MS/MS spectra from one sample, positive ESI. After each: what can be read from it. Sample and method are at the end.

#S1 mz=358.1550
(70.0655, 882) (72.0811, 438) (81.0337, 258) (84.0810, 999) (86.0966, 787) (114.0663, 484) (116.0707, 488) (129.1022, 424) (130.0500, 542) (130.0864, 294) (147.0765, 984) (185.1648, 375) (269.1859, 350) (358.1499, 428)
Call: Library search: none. Formula: undetermined. Low-mass fragments fit 147.0765 C5H11N2O3+, 130.0500 C5H8NO3+, 116.0707 C5H10NO2+, 86.0966 C5H12N+, 84.0810 C5H10N+, 81.0337 C5H5O+, 72.0811 C4H10N+, 70.0655 C4H8N+. Retention 30 s.

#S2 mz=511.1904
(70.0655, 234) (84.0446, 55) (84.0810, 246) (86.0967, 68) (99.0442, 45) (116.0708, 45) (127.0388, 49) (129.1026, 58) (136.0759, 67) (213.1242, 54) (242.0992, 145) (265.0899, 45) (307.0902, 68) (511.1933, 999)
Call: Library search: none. Formula: undetermined. Low-mass fragments fit 129.1026 C6H13N2O+, 116.0708 C5H10NO2+, 86.0967 C5H12N+, 84.0810 C5H10N+, 84.0446 C4H6NO+, 70.0655 C4H8N+. Retention 42 s.

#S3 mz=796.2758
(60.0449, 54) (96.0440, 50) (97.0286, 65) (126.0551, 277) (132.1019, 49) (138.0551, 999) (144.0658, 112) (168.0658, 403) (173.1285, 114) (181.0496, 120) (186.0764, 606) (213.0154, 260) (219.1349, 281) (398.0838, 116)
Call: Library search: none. Formula: undetermined. Low-mass fragments fit 144.0658 C6H10NO3+, 60.0449 C2H6NO+. Retention 42 s.

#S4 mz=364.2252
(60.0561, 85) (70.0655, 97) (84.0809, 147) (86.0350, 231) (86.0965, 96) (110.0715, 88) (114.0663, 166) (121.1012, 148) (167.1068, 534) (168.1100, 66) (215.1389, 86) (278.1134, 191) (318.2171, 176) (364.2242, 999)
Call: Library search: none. Tentative formulas, best first: C19H30N3O4+ (score 0.22, explains 92%). Low-mass fragments fit 86.0965 C5H12N+, 84.0809 C5H10N+, 70.0655 C4H8N+. Retention 45 s.

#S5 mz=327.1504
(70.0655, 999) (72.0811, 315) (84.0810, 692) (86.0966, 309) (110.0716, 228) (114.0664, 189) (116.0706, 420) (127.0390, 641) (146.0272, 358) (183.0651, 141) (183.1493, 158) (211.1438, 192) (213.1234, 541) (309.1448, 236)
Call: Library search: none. Formula: undetermined. Low-mass fragments fit 116.0706 C5H10NO2+, 86.0966 C5H12N+, 84.0810 C5H10N+, 72.0811 C4H10N+, 70.0655 C4H8N+. Retention 45 s.

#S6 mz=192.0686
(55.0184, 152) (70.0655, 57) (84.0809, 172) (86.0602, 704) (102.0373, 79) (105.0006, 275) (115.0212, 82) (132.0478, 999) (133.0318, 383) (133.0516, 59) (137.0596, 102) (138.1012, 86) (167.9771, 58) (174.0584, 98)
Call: [M+H]+ of C7H13NO3S, probably 3-(2-acetamidoethylsulfanyl)propanoic acid, CC(=O)NCCSCCC(=O)O. Estimated probability 0.71. Retention 47 s.
Structure candidates for C7H13NO3S [M+H]+, most likely first: 3-(2-acetamidoethylsulfanyl)propanoic acid, CC(=O)NCCSCCC(=O)O 0.71; not listed 0.29
Assigned peaks: 174.0584: C7H12NO2S+ (loss of H2O); 133.0318: C5H9O2S+ (loss of C2H5NO); 132.0478: C5H10NOS+ (loss of C2H4O2); 115.0212: C5H7OS+ (loss of C2H7NO2); 105.0006: C3H5O2S+ (loss of C4H9NO); 102.0373: C4H8NS+ (loss of C3H6O3); 86.0602: C4H8NO+; 84.0809: C5H10N+; 70.0655: C4H8N+; 55.0184: C3H3O+

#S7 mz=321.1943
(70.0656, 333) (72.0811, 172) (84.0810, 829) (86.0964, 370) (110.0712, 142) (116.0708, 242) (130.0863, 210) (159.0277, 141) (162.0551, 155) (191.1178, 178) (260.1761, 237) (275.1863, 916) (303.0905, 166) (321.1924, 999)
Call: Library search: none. Formula: undetermined. Low-mass fragments fit 116.0708 C5H10NO2+, 86.0964 C5H12N+, 84.0810 C5H10N+, 72.0811 C4H10N+, 70.0656 C4H8N+. Retention 75 s.

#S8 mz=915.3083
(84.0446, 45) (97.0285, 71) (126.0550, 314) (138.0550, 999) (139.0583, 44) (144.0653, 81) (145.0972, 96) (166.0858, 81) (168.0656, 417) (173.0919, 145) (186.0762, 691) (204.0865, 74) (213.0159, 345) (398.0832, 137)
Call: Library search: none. Formula: undetermined. Low-mass fragments fit 173.0919 C7H13N2O3+, 145.0972 C6H13N2O2+, 144.0653 C6H10NO3+. Retention 88 s.

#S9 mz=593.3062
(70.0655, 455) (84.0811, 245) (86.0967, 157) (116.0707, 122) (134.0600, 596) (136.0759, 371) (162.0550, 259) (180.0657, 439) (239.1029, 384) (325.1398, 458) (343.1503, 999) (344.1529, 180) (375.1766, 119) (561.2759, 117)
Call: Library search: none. Formula: undetermined. Low-mass fragments fit 116.0707 C5H10NO2+, 86.0967 C5H12N+, 84.0811 C5H10N+, 70.0655 C4H8N+. Retention 92 s.

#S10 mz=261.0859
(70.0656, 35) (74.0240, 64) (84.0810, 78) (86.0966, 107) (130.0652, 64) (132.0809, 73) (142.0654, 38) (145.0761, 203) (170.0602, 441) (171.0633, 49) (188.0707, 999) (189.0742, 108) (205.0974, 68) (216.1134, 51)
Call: Tentatively O=C(O)C1Cc2c([nH]c3ccccc23)C(C(=O)O)N1 (C13H12N2O4, [M+H]+). Estimated probability 0.70. Retention 93 s.
Structure candidates for C13H12N2O4 [M+H]+, most likely first: O=C(O)C1Cc2c([nH]c3ccccc23)C(C(=O)O)N1 0.70; not listed 0.30
Assigned peaks: 205.0974: C11H13N2O2+ (loss of C2O2); 188.0707: C11H10NO2+ (loss of C2H3NO2); 170.0602: C11H8NO+ (loss of C2H5NO3); 145.0761: C9H9N2+; 132.0809: C9H10N+; 130.0652: C9H8N+; 74.0240: C2H4NO2+

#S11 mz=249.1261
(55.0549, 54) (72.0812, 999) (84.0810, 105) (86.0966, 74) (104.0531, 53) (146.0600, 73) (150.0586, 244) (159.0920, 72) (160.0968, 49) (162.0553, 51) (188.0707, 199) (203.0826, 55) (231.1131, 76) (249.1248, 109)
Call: C10H21N2O3S+; most likely C10H20N2O3S as [M+H]+. No structure assigned. Estimated probability 0.98. Retention 95 s.
Structure candidates for C10H20N2O3S [M+H]+, most likely first: CSCCC(NC(=O)C(N)C(C)C)C(=O)O 0.30; not listed 0.70
Assigned peaks: 249.1248: precursor; 160.0968: C7H14NO3+ (loss of C3H7NS); 159.0920: C10H11N2+ (loss of H10O3S); 150.0586: C5H12NO2S+ (loss of C5H9NO); 104.0531: C4H10NS+; 86.0966: C5H12N+; 84.0810: C5H10N+; 72.0812: C4H10N+; 55.0549: C4H7+

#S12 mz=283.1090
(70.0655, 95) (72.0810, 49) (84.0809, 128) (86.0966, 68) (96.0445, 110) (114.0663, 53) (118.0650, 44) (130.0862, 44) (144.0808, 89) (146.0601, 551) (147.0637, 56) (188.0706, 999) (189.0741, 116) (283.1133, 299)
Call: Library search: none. Tentative formulas, best first: C16H15N2O3+ (score 0.17, explains 81%). Low-mass fragments fit 144.0808 C10H10N+, 86.0966 C5H12N+, 84.0809 C5H10N+, 70.0655 C4H8N+. Retention 113 s.

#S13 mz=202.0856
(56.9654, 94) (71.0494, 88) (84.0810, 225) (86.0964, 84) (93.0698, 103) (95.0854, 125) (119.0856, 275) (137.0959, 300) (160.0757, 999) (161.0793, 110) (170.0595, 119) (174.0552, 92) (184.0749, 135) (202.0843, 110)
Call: Tentative composition C12H12NO2+. Estimated probability 0.80. Retention 123 s.
Structure candidates for C12H13NO3 [M+H-H2O]+, most likely first: COC(=O)C(O)Cc1c[nH]c2ccccc12 0.10; not listed 0.90
Assigned peaks: 202.0843: precursor; 184.0749: C12H10NO+ (loss of H2O); 174.0552: C10H8NO2+ (loss of C2H4); 170.0595: C11H8NO+ (loss of CH4O); 160.0757: C10H10NO+ (loss of C2H2O); 119.0856: C9H11+ (loss of C3HNO2); 93.0698: C7H9+; 71.0494: C4H7O+

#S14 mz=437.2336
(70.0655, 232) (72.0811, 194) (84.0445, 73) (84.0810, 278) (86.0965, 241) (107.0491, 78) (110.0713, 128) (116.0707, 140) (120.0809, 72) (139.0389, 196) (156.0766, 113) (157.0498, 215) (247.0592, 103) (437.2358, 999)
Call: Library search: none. Formula: undetermined. Low-mass fragments fit 156.0766 C6H10N3O2+, 120.0809 C8H10N+, 116.0707 C5H10NO2+, 86.0965 C5H12N+, 84.0810 C5H10N+, 84.0445 C4H6NO+, 72.0811 C4H10N+, 70.0655 C4H8N+. Retention 128 s.

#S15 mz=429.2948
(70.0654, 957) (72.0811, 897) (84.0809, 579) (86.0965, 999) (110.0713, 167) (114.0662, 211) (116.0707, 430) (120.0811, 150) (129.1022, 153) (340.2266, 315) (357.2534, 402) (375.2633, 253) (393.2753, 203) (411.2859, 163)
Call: C22H41N2O6+; most likely C22H40N2O6 as [M+H]+. No structure assigned. Estimated probability 0.88. Retention 142 s.
Assigned peaks: 411.2859: C22H39N2O5+ (loss of H2O); 393.2753: C22H37N2O4+ (loss of 2 H2O); 375.2633: C22H35N2O3+ (loss of 3 H2O); 357.2534: C22H33N2O2+ (loss of H8O4); 340.2266: C22H30NO2+ (loss of H11NO4); 129.1022: C6H13N2O+; 120.0811: C8H10N+; 116.0707: C5H10NO2+; 86.0965: C5H12N+; 84.0809: C5H10N+; 72.0811: C4H10N+; 70.0654: C4H8N+

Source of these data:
Sample origin: Mus musculus
Mass spectrometer: Q Exactive
Study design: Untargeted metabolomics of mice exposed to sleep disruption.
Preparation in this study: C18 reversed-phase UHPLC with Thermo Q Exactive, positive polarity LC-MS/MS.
Treatment: sleep disruption (group not specified)
Method: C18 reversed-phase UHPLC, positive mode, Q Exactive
Strain: C57BL/6N
Dataset: ONR MouseStudy
